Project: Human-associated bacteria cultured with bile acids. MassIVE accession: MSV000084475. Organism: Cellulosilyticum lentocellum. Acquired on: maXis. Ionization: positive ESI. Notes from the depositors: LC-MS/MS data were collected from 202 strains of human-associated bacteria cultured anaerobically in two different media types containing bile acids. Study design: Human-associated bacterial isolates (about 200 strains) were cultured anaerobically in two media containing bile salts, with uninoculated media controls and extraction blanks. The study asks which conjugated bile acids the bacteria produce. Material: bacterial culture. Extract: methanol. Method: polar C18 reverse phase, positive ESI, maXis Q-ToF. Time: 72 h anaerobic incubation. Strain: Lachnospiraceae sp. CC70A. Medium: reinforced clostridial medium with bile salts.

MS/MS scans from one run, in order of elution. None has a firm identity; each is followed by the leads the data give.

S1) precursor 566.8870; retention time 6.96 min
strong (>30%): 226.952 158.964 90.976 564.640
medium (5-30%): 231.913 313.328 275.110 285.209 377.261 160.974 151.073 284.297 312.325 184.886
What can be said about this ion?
Likely salt cluster ion: C8O8F12Na5+. A better scan would help confirm this.

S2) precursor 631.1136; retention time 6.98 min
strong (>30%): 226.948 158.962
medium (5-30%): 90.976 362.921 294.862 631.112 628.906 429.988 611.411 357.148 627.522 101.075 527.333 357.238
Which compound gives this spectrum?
Reads as inorganic or metal-containing ion.

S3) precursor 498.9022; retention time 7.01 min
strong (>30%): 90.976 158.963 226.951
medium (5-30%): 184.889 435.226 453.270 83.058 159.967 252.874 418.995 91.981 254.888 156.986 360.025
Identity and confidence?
Reads as inorganic or metal-containing ion.

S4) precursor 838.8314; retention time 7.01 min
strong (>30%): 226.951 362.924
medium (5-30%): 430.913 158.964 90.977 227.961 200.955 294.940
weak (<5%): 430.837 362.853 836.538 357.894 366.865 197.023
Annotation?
Likely salt cluster ion: C9H8O17F12P2Na7+.
